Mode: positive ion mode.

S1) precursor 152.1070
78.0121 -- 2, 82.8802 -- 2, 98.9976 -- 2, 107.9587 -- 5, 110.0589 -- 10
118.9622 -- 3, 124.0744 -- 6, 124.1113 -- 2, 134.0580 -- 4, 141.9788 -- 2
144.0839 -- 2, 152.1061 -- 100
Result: Likely formula C9H13NO ([M+H]+, ion C9H14NO+). Retention time: 3.1 min.

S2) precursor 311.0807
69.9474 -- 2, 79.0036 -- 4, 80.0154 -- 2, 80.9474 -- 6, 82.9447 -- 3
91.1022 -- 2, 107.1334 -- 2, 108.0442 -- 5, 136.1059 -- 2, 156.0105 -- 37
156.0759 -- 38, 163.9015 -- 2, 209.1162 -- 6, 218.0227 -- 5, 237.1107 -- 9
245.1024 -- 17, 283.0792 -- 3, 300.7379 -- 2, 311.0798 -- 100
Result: [M+H]+ of C12H14N4O4S; probably Sulfadimethoxine, COc1cc(NS(=O)(=O)c2ccc(N)cc2)nc(OC)n1 or a near isomer. Likely class: Benzene and substituted derivatives. Estimated probability 0.90. Retention time: 6.9 min.
Possible structures for C12H14N4O4S [M+H]+ (probability): Sulfadimethoxine, COc1cc(NS(=O)(=O)c2ccc(N)cc2)nc(OC)n1 0.39; Sulfadoxine, COc1ncnc(NS(=O)(=O)c2ccc(N)cc2)c1OC 0.07; sulphamoprine, COc1cc(OC)nc(NS(=O)(=O)c2ccc(N)cc2)n1 0.06; not listed 0.48
Peaks: 80.0154 CH6NOS+; 108.0442 C6H6NO+; 156.0105 C6H6NO2S+; 156.0759 C6H10N3O2+; 218.0227 C6H8N3O4S+; 245.1024 C12H13N4O2+; 311.0798 precursor

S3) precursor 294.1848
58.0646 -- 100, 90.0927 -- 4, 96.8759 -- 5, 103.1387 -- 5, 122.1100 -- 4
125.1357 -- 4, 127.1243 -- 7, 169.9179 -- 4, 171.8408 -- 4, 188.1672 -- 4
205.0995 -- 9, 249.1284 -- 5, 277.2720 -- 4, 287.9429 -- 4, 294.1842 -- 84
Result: Composition C20H24NO+; not identified further. A better scan would help confirm this. Estimated probability 0.95. Retention time: 6.0 min.
Peaks: 58.0646 C3H8N+; 205.0995 C16H13+; 294.1842 precursor

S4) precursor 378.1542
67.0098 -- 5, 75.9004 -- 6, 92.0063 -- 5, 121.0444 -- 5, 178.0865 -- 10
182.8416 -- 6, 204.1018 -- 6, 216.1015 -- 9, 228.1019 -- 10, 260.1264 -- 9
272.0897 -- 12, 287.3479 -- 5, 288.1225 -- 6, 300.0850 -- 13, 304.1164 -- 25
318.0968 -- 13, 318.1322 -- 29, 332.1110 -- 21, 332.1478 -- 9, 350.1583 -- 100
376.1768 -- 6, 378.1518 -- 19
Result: Likely formula C19H23NO7 ([M+H]+, ion C19H24NO7+). Estimated probability 0.87. Retention time: 5.6 min.
Peaks: 204.1018 C12H14NO2+; 216.1015 C13H14NO2+; 260.1264 C15H18NO3+; 272.0897 C15H14NO4+; 288.1225 C16H18NO4+; 300.0850 C16H14NO5+; 304.1164 C16H18NO5+; 318.1322 C17H20NO5+; 332.1110 C17H18NO6+; 332.1478 C18H22NO5+; 350.1583 C18H24NO6+; 378.1518 precursor

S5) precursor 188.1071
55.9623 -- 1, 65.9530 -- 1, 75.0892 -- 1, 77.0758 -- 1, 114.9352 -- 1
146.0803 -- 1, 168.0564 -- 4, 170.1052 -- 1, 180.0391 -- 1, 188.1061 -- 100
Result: Tentative composition C12H14NO+. May be an in-source fragment. Retention time: 5.8 min.

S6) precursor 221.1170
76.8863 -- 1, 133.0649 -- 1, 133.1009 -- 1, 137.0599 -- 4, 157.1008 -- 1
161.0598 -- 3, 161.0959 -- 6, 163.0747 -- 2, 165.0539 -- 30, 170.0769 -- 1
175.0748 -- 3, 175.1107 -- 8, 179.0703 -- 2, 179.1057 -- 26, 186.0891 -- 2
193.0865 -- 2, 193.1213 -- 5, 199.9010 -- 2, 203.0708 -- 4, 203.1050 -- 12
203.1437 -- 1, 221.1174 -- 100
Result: Likely formula C13H16O3 ([M+H]+, ion C13H17O3+). Estimated probability 0.79. Retention time: 2.4 min.
Peaks: 133.0649 C9H9O+; 133.1009 C10H13+; 137.0599 C8H9O2+; 157.1008 C12H13+; 161.0598 C10H9O2+; 161.0959 C11H13O+; 163.0747 C10H11O2+; 165.0539 C9H9O3+; 175.0748 C11H11O2+; 175.1107 C12H15O+; 179.0703 C10H11O3+; 179.1057 C11H15O2+; 193.1213 C12H17O2+; 203.1050 C13H15O2+; 221.1174 precursor

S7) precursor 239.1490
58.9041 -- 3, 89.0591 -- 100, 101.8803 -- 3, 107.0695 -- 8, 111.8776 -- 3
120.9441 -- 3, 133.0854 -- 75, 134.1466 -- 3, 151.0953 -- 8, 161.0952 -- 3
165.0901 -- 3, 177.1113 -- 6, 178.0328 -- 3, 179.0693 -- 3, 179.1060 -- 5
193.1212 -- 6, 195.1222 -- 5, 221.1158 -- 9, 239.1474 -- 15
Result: Tentatively pentaethylene glycol, OCCOCCOCCOCCOCCO (C10H22O6, [M+H]+). Likely class: Organooxygen compounds. Estimated probability 0.60. Retention time: 4.4 min.
Possible structures for C10H22O6 [M+H]+ (probability): pentaethylene glycol, OCCOCCOCCOCCOCCO 0.60; not listed 0.40
Peaks: 89.0591 C4H9O2+; 107.0695 C4H11O3+; 133.0854 C6H13O3+; 151.0953 C6H15O4+; 177.1113 C8H17O4+; 195.1222 C8H19O5+; 239.1474 precursor

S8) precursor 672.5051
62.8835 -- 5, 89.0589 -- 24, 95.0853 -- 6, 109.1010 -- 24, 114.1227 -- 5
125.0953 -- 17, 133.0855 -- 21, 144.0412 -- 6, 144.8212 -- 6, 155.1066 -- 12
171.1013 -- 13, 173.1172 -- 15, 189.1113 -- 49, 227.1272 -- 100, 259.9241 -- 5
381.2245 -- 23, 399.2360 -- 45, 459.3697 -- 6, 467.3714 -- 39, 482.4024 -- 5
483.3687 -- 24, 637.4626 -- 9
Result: Tentative composition C37H70NO9+. Retention time: 11.4 min.
Peaks: 95.0853 C7H11+; 109.1010 C8H13+; 125.0953 C8H13O+; 155.1066 C9H15O2+; 171.1013 C9H15O3+; 173.1172 C9H17O3+; 189.1113 C9H17O4+; 227.1272 C12H19O4+; 399.2360 C21H35O7+; 467.3714 C28H51O5+; 637.4626 C37H65O8+

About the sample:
Instrument: LTQ Orbitrap Elite
Run details: run type: pooled QC
Study: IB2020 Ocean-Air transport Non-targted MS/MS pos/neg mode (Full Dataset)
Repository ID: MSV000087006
